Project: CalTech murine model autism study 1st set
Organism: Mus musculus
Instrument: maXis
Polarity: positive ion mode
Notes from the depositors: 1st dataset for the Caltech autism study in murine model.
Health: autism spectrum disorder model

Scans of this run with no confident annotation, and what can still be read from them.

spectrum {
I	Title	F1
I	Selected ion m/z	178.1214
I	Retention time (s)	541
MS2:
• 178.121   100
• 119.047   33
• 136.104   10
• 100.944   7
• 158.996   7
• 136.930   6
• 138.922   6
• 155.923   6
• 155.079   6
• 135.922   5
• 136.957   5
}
The ion is C11H16NO+. A better scan would help confirm this.

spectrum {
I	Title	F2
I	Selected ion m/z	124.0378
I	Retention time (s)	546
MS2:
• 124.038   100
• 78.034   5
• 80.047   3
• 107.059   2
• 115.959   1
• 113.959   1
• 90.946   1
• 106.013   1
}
Not annotated.

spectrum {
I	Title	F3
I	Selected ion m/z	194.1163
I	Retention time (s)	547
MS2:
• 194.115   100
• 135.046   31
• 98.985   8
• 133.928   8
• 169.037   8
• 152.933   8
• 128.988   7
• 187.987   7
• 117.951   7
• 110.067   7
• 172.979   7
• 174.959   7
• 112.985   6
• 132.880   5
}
The ion is C11H16NO2+. A better scan would help confirm this.

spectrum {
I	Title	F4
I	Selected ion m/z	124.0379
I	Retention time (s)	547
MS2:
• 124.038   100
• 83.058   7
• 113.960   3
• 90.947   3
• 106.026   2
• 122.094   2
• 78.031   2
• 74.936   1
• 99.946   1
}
Losses from the precursor: H2O to 106.026, CH2O2 to 78.031.

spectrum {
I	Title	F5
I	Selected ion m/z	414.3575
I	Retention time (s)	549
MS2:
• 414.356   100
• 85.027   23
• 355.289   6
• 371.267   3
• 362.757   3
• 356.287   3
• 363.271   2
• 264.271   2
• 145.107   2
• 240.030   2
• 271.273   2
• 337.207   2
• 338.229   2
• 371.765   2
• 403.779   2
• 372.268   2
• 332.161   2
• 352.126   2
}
Tentative composition C24H48NO4+. Class: Fatty Acyls. (p = 0.55).
Fragment ions: 85.027: C4H5O2+ | 414.356: C24H48NO4+ precursor

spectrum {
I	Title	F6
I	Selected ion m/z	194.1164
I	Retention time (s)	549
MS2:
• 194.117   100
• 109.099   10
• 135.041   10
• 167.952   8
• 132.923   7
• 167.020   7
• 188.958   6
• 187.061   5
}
The ion is C11H16NO2+. A better scan would help confirm this.

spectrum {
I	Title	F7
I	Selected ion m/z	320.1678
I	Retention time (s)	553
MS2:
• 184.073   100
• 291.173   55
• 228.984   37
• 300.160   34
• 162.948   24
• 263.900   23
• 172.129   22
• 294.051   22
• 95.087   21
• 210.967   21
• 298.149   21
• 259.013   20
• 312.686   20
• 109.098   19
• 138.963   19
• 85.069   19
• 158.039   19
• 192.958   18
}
Losses from the precursor: HF to 300.160.

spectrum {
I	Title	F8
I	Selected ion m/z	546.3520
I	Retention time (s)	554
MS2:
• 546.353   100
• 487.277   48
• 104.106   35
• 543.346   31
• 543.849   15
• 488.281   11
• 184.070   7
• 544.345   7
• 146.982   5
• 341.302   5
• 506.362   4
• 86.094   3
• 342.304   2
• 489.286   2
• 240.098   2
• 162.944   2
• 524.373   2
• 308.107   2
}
Probably LPC 18:0, C26H54NO7P, as [M+Na]+. (p = 0.85).
Fragment ions: 104.106: C5H14NO+ | 146.982: C2H5NaO4P+ | 341.302: C21H41O3+ | 487.277: C23H45NaO7P+ loss of C3H9N | 546.353: C26H54NNaO7P+ precursor

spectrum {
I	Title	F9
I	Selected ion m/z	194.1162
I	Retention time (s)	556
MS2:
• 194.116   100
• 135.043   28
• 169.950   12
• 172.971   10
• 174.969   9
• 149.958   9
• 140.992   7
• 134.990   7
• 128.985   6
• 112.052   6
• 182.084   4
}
The ion is C11H16NO2+. A better scan would help confirm this.

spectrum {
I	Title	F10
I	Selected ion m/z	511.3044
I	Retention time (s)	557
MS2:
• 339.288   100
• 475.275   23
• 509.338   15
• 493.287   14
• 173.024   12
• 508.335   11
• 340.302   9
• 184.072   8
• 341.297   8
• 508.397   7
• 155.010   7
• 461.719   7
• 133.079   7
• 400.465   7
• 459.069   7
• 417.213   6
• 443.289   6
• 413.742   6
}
Tentative composition C31H43O6+.

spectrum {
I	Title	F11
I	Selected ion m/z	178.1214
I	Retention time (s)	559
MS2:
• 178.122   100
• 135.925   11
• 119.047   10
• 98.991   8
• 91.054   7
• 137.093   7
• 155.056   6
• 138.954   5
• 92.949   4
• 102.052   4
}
The ion is C11H16NO+. A better scan would help confirm this.

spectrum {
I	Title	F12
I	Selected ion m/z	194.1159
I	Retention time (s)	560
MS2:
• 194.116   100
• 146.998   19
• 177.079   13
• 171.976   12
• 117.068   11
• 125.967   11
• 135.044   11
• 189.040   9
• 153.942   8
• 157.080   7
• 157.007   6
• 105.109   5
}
The ion is C11H16NO2+. A better scan would help confirm this.

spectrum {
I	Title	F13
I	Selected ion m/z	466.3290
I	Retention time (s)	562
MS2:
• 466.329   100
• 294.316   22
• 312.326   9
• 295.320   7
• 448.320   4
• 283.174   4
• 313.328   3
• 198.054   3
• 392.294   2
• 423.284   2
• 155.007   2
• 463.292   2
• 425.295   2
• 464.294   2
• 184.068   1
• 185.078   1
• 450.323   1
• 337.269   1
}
The ion is C23H49NO6P+. A better scan would help confirm this.

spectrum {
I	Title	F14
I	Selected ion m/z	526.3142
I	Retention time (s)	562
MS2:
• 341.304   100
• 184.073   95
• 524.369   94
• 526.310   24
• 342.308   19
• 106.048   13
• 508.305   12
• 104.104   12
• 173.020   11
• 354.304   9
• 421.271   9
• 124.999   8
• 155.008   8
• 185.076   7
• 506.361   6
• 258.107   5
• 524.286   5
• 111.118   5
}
A weak lead: LPS 18:0, C24H48NO9P, [M+H]+. A better scan would help confirm this. (p = 0.69).
Fragment ions: 124.999: C2H6O4P+ | 173.020: C3H10O6P+ | 184.073: C5H15NO4P+ | 341.304: C21H41O3+ | 421.271: C21H42O6P+ | 526.310: C24H49NO9P+ precursor

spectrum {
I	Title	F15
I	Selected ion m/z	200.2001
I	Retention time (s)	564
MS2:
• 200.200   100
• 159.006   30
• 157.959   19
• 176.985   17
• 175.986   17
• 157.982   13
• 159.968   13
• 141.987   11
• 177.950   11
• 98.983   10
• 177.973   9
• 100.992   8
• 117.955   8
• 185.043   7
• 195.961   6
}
Tentative composition C12H26NO+. Much of the strong signal is not assigned to this ion.
